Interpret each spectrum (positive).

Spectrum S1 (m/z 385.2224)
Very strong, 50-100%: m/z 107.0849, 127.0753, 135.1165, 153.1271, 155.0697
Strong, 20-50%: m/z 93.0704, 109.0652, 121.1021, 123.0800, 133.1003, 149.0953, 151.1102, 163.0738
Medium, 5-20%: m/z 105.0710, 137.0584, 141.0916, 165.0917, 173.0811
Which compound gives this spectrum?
C20H33O7+; most likely C20H32O7 as [M+H]+. No structure assigned. It comes off at 327 s.
Annotated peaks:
  93.0704: C7H9+
  107.0849: C8H11+
  109.0652: C7H9O+
  127.0753: C7H11O2+
  141.0916: C8H13O2+
  155.0697: C8H11O3+
  165.0917: C10H13O2+
  173.0811: C8H13O4+

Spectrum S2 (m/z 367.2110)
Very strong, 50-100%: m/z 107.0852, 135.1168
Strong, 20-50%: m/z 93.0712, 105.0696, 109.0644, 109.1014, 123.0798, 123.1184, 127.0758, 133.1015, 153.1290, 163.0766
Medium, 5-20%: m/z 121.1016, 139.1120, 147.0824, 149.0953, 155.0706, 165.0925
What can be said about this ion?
C20H31O6+; most likely C20H30O6 as [M+H]+. No structure assigned. It comes off at 338 s.
Annotated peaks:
  105.0696: C8H9+
  107.0852: C8H11+
  109.0644: C7H9O+
  109.1014: C8H13+
  127.0758: C7H11O2+
  139.1120: C9H15O+
  155.0706: C8H11O3+

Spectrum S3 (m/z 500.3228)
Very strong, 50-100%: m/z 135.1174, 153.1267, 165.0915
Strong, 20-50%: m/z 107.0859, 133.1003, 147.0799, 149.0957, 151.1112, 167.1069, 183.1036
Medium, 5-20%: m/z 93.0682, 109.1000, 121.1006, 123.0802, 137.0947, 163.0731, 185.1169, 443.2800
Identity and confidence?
Best ion formula, uncertain: C26H46NO8+. It comes off at 369 s.
Annotated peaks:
  107.0859: C8H11+
  147.0799: C10H11O+
  165.0915: C10H13O2+
  167.1069: C10H15O2+
  183.1036: C13H13N+•
  185.1169: C10H17O3+

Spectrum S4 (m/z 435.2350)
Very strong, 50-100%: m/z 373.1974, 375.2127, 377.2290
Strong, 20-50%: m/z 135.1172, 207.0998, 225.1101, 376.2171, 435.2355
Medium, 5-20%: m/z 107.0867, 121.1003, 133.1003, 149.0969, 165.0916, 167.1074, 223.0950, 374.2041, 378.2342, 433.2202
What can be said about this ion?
C22H36NaO7+; most likely C22H36O7 as [M+Na]+. No structure assigned. It comes off at 332 s.
Annotated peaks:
  165.0916: C10H13O2+
  167.1074: C10H15O2+
  207.0998: C10H16NaO3+
  225.1101: C10H18NaO4+
  373.1974: C20H30NaO5+ loss of C2H6O2
  375.2127: C20H32NaO5+ loss of C2H4O2
  377.2290: C20H34NaO5+ loss of C2H2O2
  435.2355: C22H36NaO7+ precursor

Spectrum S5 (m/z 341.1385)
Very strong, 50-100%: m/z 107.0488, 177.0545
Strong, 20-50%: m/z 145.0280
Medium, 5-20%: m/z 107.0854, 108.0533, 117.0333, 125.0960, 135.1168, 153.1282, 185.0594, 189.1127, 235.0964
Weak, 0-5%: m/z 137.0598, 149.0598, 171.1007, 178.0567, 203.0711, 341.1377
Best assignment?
C20H21O5+; most likely C20H20O5 as [M+H]+. No structure assigned. It comes off at 358 s.
Possible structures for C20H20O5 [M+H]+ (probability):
  0.26 COc1cc(C=CC(O)=CC(=O)CCc2ccc(O)cc2)ccc1O
  0.74 other
Annotated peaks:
  107.0488: C7H7O+
  107.0854: C8H11+
  117.0333: C8H5O+
  125.0960: C8H13O+
  137.0598: C8H9O2+
  145.0280: C9H5O2+
  149.0598: C9H9O2+
  171.1007: C9H15O3+
  177.0545: C10H9O3+
  185.0594: C12H9O2+
  203.0711: C12H11O3+
  235.0964: C13H15O4+
  341.1377: C20H21O5+ precursor

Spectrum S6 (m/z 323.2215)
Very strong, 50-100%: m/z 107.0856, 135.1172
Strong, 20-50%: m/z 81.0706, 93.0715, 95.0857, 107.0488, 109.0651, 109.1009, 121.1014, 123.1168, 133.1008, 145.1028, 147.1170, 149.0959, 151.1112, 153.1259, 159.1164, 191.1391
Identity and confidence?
C19H31O4+; most likely C19H30O4 as [M+H]+. No structure assigned. It comes off at 336 s.
Annotated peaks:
  81.0706: C6H9+
  95.0857: C7H11+
  107.0488: C7H7O+
  107.0856: C8H11+
  109.0651: C7H9O+
  109.1009: C8H13+
  147.1170: C11H15+
  159.1164: C12H15+

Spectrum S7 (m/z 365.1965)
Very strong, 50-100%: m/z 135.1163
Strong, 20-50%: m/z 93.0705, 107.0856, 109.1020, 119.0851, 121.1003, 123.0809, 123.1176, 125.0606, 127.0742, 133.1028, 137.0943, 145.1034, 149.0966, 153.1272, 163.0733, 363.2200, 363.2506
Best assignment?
C20H29O6+; most likely C20H28O6 as [M+H]+. No structure assigned. It comes off at 345 s.
Annotated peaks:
  93.0705: C7H9+
  107.0856: C8H11+
  109.1020: C8H13+
  119.0851: C9H11+

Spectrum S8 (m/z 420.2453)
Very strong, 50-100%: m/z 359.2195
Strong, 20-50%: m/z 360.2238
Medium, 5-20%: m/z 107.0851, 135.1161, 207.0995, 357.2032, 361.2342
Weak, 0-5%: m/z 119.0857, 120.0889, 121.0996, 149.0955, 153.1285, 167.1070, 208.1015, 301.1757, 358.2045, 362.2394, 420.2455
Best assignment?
Low-mass fragments fit 107.0851 C8H11+. It comes off at 378 s.

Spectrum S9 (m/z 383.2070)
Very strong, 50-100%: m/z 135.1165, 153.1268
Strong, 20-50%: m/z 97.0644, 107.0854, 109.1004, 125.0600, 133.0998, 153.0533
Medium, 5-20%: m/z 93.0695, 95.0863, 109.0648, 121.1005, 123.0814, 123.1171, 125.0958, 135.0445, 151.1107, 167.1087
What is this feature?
Best ion formula, uncertain: C20H31O7+. This ion alone may not settle the call. It comes off at 345 s.
Annotated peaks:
  93.0695: C7H9+
  95.0863: C7H11+
  97.0644: C6H9O+
  107.0854: C8H11+
  109.0648: C7H9O+
  109.1004: C8H13+
  125.0600: C7H9O2+
  125.0958: C8H13O+
  135.0445: C8H7O2+

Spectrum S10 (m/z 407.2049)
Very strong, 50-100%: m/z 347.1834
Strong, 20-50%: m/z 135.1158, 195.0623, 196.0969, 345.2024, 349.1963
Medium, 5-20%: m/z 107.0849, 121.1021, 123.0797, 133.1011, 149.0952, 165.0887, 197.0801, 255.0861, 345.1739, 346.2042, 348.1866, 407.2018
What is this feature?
C20H32NaO7+; most likely C20H32O7 as [M+Na]+. No structure assigned. It comes off at 325 s.
Possible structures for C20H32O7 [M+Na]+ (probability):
  0.20 CCC1CC(C)C(=O)C=CC=CC(O)C(C)OC(=O)CC(O)C(OC)C1O
  0.13 CCC1C(O)C(C)C(=O)C=CC=CCC(C)OC(=O)CC(O)C(OC)C1O
  0.67 other
Annotated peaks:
  107.0849: C8H11+
  165.0887: C8H14NaO2+
  195.0623: C8H12NaO4+
  197.0801: C10H13O4+
  255.0861: C12H15O6+
  345.2024: C19H30NaO4+ loss of CH2O3
  347.1834: C18H28NaO5+ loss of C2H4O2
  349.1963: C18H30NaO5+ loss of C2H2O2

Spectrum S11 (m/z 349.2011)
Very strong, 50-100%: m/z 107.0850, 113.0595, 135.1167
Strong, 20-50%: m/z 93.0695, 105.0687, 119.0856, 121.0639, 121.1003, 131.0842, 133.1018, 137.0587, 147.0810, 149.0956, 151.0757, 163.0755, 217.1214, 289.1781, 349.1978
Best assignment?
C20H29O5+; most likely C20H28O5 as [M+H]+. No structure assigned. It comes off at 341 s.
Annotated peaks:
  93.0695: C7H9+
  107.0850: C8H11+
  113.0595: C6H9O2+
  119.0856: C9H11+
  121.0639: C8H9O+
  137.0587: C8H9O2+
  147.0810: C10H11O+
  151.0757: C9H11O2+
  163.0755: C10H11O2+
  217.1214: C14H17O2+
  289.1781: C18H25O3+ loss of C2H4O2
  349.1978: C20H29O5+ precursor

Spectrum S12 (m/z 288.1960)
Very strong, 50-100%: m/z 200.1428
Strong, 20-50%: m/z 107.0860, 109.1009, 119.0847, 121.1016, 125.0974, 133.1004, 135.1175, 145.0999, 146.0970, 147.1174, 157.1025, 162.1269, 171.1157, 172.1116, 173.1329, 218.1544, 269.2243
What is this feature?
Best ion formula, uncertain: C18H26NO2+. It comes off at 381 s.
Annotated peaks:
  107.0860: C8H11+
  109.1009: C8H13+
  119.0847: C9H11+
  146.0970: C10H12N+
  147.1174: C11H15+
  162.1269: C11H16N+
  171.1157: C13H15+
  172.1116: C12H14N+
  173.1329: C13H17+
  200.1428: C14H18N+ loss of C4H8O2
  218.1544: C14H20NO+ loss of C4H6O

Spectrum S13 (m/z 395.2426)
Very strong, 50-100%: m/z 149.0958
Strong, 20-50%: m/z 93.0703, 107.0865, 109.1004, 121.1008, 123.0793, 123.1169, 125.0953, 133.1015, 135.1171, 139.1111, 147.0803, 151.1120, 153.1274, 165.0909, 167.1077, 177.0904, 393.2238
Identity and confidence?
C22H35O6+; most likely C22H34O6 as [M+H]+. No structure assigned. It comes off at 330 s.
Annotated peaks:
  93.0703: C7H9+
  109.1004: C8H13+
  125.0953: C8H13O+
  139.1111: C9H15O+
  147.0803: C10H11O+
  165.0909: C10H13O2+
  177.0904: C11H13O2+

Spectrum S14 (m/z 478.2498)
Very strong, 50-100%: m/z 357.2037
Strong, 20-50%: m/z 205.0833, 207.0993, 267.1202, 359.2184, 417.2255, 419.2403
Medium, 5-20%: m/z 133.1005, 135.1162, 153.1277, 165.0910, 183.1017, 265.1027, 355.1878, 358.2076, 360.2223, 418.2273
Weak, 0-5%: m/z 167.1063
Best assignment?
Unassigned. It comes off at 355 s.

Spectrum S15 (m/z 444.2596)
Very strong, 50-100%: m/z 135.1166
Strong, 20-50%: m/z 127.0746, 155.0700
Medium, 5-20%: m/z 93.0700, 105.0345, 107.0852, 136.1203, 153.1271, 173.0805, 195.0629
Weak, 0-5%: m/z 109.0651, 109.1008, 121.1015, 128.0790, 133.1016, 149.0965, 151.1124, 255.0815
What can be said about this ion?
C22H38NO8+; most likely C22H34O8 as [M+NH4]+. No structure assigned. It comes off at 379 s.
Annotated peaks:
  93.0700: C7H9+
  107.0852: C8H11+
  127.0746: C7H11O2+
  155.0700: C8H11O3+
  173.0805: C8H13O4+

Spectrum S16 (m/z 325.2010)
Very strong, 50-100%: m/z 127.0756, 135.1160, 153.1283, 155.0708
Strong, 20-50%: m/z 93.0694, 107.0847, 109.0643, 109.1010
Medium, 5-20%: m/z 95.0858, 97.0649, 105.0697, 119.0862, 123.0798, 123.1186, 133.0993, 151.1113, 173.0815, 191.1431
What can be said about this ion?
C18H29O5+; most likely C18H28O5 as [M+H]+. No structure assigned. It comes off at 324 s.
Annotated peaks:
  93.0694: C7H9+
  95.0858: C7H11+
  97.0649: C6H9O+
  105.0697: C8H9+
  107.0847: C8H11+
  109.0643: C7H9O+
  109.1010: C8H13+
  119.0862: C9H11+
  127.0756: C7H11O2+
  155.0708: C8H11O3+
  173.0815: C8H13O4+
  191.1431: C13H19O+

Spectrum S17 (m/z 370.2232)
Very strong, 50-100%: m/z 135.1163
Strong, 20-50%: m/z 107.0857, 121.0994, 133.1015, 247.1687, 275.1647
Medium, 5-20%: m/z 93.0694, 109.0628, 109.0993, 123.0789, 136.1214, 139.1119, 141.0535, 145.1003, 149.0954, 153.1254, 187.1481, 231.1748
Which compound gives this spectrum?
Tentative formulas, best first: C19H32NO6+ (score 0.66, explains 72%). Under C19H32NO6+: assigned ions: 275.1647 C17H23O3+, 247.1687 C16H23O2+, 231.1748 C16H23O+, 187.1481 C14H19+, 145.1003 C11H13+, 141.0535 C7H9O3+, 139.1119 C9H15O+, 107.0857 C8H11+, 93.0694 C7H9+. It comes off at 333 s.

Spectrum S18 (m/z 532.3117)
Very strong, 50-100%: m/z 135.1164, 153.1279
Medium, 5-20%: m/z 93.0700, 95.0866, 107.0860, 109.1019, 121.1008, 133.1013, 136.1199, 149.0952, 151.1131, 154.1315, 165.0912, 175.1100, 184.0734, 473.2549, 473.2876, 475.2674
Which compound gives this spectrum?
C26H46NO10+; most likely C26H42O10 as [M+NH4]+. No structure assigned. It comes off at 364 s.
Annotated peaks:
  93.0700: C7H9+
  107.0860: C8H11+
  109.1019: C8H13+
  165.0912: C10H13O2+
  184.0734: C9H12O4+•

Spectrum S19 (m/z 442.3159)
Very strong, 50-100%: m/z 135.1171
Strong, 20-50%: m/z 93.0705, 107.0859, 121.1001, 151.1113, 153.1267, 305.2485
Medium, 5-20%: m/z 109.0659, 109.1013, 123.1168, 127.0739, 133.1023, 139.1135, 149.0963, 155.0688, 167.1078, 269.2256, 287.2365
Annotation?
C24H44NO6+; most likely C24H40O6 as [M+NH4]+. No structure assigned. It comes off at 389 s.
Annotated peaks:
  93.0705: C7H9+
  107.0859: C8H11+
  109.1013: C8H13+
  305.2485: C20H33O2+

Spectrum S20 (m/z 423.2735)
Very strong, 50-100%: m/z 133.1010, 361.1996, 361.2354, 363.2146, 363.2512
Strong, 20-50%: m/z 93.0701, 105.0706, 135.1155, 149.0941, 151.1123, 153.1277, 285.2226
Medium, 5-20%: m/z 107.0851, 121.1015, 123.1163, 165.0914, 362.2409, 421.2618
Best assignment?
Best ion formula, uncertain: C24H39O6+. It comes off at 328 s.
Annotated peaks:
  93.0701: C7H9+
  105.0706: C8H9+
  107.0851: C8H11+
  165.0914: C10H13O2+
  285.2226: C20H29O+
  361.1996: C21H29O5+ loss of C3H10O
  361.2354: C22H33O4+ loss of C2H6O2
  363.2146: C21H31O5+ loss of C3H8O
  363.2512: C22H35O4+ loss of C2H4O2

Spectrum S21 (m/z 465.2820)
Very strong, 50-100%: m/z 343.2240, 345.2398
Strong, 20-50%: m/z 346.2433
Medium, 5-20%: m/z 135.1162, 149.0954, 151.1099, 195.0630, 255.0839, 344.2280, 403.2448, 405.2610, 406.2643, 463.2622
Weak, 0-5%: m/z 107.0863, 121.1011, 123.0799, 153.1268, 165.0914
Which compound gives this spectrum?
C24H42NaO7+; most likely C24H42O7 as [M+Na]+. No structure assigned. It comes off at 374 s.
Annotated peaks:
  107.0863: C8H11+
  165.0914: C10H13O2+
  195.0630: C8H12NaO4+
  255.0839: C10H16NaO6+
  343.2240: C20H32NaO3+
  403.2448: C22H36NaO5+ loss of C2H6O2
  405.2610: C22H38NaO5+ loss of C2H4O2

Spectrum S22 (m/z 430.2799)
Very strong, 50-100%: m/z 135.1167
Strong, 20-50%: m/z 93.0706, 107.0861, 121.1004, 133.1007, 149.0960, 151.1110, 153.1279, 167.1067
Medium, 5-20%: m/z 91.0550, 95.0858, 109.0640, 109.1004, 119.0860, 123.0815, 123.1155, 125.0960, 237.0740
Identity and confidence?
C22H40NO7+; most likely C22H36O7 as [M+NH4]+. No structure assigned. It comes off at 385 s.
Annotated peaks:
  91.0550: C7H7+
  93.0706: C7H9+
  95.0858: C7H11+
  107.0861: C8H11+
  109.0640: C7H9O+
  109.1004: C8H13+
  119.0860: C9H11+
  125.0960: C8H13O+
  167.1067: C10H15O2+

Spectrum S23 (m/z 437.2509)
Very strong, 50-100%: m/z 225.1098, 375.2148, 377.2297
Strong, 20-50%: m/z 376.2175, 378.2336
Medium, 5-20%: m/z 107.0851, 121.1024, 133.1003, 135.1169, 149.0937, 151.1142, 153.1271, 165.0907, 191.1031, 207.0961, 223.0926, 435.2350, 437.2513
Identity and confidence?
C22H38NaO7+; most likely C22H38O7 as [M+Na]+. No structure assigned. It comes off at 340 s.
Annotated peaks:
  107.0851: C8H11+
  165.0907: C10H13O2+
  191.1031: C10H16NaO2+
  223.0926: C10H16NaO4+
  225.1098: C10H18NaO4+
  377.2297: C20H34NaO5+ loss of C2H4O2
  437.2513: C22H38NaO7+ precursor

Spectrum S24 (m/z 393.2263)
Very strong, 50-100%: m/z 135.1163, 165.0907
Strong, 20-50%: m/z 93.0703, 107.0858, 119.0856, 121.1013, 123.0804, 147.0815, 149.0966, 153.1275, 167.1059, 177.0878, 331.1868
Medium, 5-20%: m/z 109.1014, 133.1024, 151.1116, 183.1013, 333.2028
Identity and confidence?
C22H33O6+; most likely C22H32O6 as [M+H]+. No structure assigned. It comes off at 366 s.
Annotated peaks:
  93.0703: C7H9+
  107.0858: C8H11+
  109.1014: C8H13+
  119.0856: C9H11+
  165.0907: C10H13O2+
  167.1059: C10H15O2+
  183.1013: C10H15O3+

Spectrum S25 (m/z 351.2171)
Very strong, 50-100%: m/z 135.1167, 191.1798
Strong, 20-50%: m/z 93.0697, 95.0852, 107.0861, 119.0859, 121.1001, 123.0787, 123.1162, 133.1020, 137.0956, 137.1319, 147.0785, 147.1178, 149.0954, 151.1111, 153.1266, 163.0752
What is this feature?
C20H31O5+; most likely C20H30O5 as [M+H]+. No structure assigned. It comes off at 371 s.
Annotated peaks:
  93.0697: C7H9+
  95.0852: C7H11+
  107.0861: C8H11+
  119.0859: C9H11+
  137.0956: C9H13O+
  137.1319: C10H17+
  163.0752: C10H11O2+
  191.1798: C14H23+

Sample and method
Source given for the study: food metagenome
MS platform: maXis
Preparation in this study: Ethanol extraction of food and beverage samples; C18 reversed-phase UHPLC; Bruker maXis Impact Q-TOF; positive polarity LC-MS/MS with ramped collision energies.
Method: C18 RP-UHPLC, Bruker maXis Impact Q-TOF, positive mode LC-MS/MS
Extract: ethanol
Material: food and beverage
Title: Global Foodomics dataset 3500
